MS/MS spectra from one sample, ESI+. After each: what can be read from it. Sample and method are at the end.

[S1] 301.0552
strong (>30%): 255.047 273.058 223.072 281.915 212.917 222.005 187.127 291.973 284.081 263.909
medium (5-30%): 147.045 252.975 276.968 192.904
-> Mass differences fit CO to 273.058. Ion formula probably C16H10N2NaO3+. Another ion of the same compound would help confirm this. Much of the strong signal is not assigned to this ion. Eluted at 1.0 min.

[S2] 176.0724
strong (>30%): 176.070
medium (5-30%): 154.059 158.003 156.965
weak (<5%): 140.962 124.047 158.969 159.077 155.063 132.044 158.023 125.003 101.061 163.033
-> No annotation. Eluted at 1.9 min.

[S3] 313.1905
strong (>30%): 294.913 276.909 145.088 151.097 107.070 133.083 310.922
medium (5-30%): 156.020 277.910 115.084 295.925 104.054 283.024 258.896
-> Small ions: 107.070 C4H11O3+. Eluted at 1.9 min.

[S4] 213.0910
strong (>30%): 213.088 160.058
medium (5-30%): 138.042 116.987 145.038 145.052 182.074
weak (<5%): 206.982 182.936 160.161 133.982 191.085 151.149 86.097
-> Small ions: 86.097 C5H12N+. Eluted at 2.1 min.

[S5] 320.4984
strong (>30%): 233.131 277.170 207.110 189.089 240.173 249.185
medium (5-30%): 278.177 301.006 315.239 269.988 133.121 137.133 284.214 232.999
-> No confident match or formula. Eluted at 3.4 min.

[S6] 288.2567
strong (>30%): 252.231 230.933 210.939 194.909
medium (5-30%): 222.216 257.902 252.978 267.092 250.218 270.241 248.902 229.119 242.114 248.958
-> Ion formula probably C16H34NO3+. This scan alone may not settle the call. Much of the strong signal is not assigned to this ion. Eluted at 4.3 min.

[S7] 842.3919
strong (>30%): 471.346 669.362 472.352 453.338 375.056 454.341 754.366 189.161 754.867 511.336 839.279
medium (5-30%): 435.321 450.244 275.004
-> Unknown. Eluted at 4.4 min.

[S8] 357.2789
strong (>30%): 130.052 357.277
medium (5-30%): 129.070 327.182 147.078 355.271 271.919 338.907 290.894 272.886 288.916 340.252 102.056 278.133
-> Mass differences fit NH3 to 340.252. Ion formula probably C19H37N2O4+. This scan alone may not settle the call. Much of the strong signal is not assigned to this ion. Eluted at 5.6 min.

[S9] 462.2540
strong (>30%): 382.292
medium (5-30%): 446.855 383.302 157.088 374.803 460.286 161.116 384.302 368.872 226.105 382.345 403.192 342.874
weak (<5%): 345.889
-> Candidate ion formulas, none certain: C20H42NNaO7P+ (score 0.12, explains 48%). Eluted at 5.7 min.

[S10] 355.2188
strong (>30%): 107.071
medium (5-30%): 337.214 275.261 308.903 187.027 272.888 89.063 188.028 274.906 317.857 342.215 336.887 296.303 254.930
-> Mass differences fit SO3 to 275.261. Tentatively 2-(2-dodecoxyethoxy)ethyl hydrogen sulfate, CCCCCCCCCCCCOCCOCCOS(=O)(=O)O or a related isomer (C16H34O6S, [M+H]+). This scan alone may not settle the call. Confidence 0.51. Eluted at 6.0 min.
Chance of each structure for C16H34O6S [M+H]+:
2-(2-dodecoxyethoxy)ethyl hydrogen sulfate, CCCCCCCCCCCCOCCOCCOS(=O)(=O)O, p=51%
none of these, p=49%

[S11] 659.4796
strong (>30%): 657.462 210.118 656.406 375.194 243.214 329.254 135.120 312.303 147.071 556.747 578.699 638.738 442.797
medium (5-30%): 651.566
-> Ion formula probably C34H68NaO10+. Another ion of the same compound would help confirm this. Eluted at 8.1 min.

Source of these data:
Organism or sample type: Homo sapiens
Acquired on: maXis
Material: facial skin swab
Extract: ethanol-water 1:1
Method: C18 reverse phase, ESI positive, maXis
Clinical group: healthy
Title: Shiseido skin samples
Tags: skin, beauty products
